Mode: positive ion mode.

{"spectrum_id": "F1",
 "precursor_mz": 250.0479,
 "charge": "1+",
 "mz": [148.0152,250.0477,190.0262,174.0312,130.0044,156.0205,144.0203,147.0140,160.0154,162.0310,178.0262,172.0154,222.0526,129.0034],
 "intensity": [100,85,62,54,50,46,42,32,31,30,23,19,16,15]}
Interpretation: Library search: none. Tentative formulas, best first: C8H13NO6P+ (50% of fragment height); C13H9NNaO3+ (71% of fragment height). Top candidate: [M+H]+ of C8H12NO6P. Assuming C8H13NO6P+: fragment formulas: 222.0526 C7H13NO5P+, 190.0262 C6H9NO4P+, 178.0262 C5H9NO4P+, 174.0312 C6H9NO3P+, 172.0154 C6H7NO3P+, 162.0310 C5H9NO3P+, 160.0154 C5H7NO3P+, 148.0152 C4H7NO3P+. Neutral losses: CO to 222.0526, C2H4O2 to 190.0262. RT 17 s.

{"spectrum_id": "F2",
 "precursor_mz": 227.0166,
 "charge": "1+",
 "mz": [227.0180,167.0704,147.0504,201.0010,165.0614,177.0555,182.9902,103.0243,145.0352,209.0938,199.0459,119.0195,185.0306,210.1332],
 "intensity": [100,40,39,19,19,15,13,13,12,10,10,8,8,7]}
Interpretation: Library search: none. No formula scored well. Neutral losses: HPO3 to 147.0504. RT 22 s.

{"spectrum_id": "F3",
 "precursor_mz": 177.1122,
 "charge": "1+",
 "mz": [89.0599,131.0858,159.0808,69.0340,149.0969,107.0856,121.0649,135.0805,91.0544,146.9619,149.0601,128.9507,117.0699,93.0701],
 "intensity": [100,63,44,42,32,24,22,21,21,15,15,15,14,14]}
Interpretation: Composition C8H17O4+; not identified further. RT 128 s.

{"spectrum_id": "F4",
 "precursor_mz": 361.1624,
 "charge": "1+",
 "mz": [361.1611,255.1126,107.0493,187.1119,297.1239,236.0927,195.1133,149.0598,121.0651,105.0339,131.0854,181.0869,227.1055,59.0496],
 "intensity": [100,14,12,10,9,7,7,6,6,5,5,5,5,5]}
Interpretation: Best ion formula, uncertain: C18H26NaO6+. Another ion of the same compound would help confirm this. RT 201 s.
Peaks: 361.1611 precursor; 227.1055 C13H16NaO2+; 187.1119 C13H15O+; 181.0869 C10H13O3+; 149.0598 C9H9O2+; 131.0854 C10H11+; 121.0651 C8H9O+; 107.0493 C7H7O+; 105.0339 C7H5O+; 59.0496 C3H7O+

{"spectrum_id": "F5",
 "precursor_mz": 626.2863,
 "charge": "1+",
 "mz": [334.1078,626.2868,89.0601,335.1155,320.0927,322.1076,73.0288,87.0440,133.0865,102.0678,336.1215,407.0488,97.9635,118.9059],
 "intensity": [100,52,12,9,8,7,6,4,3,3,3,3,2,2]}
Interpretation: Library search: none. Tentative formulas, best first: C36H40N3O7+ (83% of fragment height). Fragments with one fitting formula: 89.0601 C4H9O2+, 73.0288 C3H5O2+. RT 228 s.

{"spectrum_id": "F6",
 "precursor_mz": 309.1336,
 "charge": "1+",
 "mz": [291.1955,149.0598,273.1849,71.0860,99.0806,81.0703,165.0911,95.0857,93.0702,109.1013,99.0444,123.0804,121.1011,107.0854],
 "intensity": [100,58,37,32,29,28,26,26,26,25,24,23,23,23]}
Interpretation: Likely formula C16H20O6 ([M+H]+, ion C16H21O6+). Class: Benzene and substituted derivatives. A better scan would help confirm this. RT 236 s.
Peaks: 165.0911 C10H13O2+; 149.0598 C9H9O2+; 123.0804 C8H11O+; 121.1011 C9H13+; 109.1013 C8H13+; 107.0854 C8H11+; 99.0806 C6H11O+; 99.0444 C5H7O2+; 95.0857 C7H11+; 93.0702 C7H9+; 81.0703 C6H9+; 71.0860 C5H11+
Ranked candidates for C16H20O6 [M+H]+: CC(=O)CCC(=O)OCCOCCOC(=O)c1ccccc1 (in silico) 19%; not listed 81%

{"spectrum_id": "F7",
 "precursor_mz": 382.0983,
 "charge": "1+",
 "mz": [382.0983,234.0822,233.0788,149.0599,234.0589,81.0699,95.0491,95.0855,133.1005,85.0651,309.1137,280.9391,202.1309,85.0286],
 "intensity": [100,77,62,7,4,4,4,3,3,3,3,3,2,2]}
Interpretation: Best ion formula, uncertain: C19H18NaO7+. The selected precursor is its M+1 isotope peak. RT 248 s.

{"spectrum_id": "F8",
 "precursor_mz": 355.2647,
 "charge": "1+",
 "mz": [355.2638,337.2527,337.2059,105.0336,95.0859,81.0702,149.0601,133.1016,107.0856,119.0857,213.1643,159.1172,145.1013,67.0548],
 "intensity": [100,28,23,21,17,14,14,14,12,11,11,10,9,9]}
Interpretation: Best ion formula, uncertain: C24H35O2+. RT 296 s.
Peaks: 355.2638 precursor; 337.2527 C24H33O+ loss of H2O; 213.1643 C16H21+; 159.1172 C12H15+; 149.0601 C9H9O2+; 145.1013 C11H13+; 133.1016 C10H13+; 119.0857 C9H11+; 107.0856 C8H11+; 105.0336 C7H5O+; 95.0859 C7H11+; 81.0702 C6H9+; 67.0548 C5H7+

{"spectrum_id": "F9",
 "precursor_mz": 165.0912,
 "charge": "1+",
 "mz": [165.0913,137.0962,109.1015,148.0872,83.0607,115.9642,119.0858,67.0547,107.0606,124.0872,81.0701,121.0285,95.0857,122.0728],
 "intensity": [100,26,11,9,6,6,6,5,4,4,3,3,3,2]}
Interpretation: Likely formula C10H12O2 ([M+H]+, ion C10H13O2+). RT 394 s.
Peaks: 165.0913 precursor; 137.0962 C9H13O+ loss of CO; 121.0285 C7H5O2+ loss of C3H8; 119.0858 C9H11+ loss of CH2O2; 109.1015 C8H13+ loss of C2O2; 95.0857 C7H11+ loss of C3H2O2; 81.0701 C6H9+ loss of C4H4O2; 67.0547 C5H7+ loss of C5H6O2
Ranked candidates for C10H12O2 [M+H]+: Duroquinone, CC1=C(C)C(=O)C(C)=C(C)C1=O 36%; CC1=C2CCC(C)C=C2OC1=O 4%; not listed 60%

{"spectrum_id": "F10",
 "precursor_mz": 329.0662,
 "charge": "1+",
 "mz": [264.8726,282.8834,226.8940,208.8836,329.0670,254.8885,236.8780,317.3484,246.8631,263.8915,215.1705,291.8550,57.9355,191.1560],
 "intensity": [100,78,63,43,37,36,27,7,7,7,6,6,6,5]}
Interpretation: Likely inorganic or metal-containing ion. RT 615 s.

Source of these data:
Species: Homo sapiens
MS platform: Q Exactive
Preparation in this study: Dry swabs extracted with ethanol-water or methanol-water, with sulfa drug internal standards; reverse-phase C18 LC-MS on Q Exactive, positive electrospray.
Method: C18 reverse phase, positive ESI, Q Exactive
Clinical group: Staphylococcus aureus device infection
Treatment: bacteriophage therapy with antibiotics
Material: feces swab
Extract: ethanol-water (9:1)
Time: day 19
Title: Bacteriophage
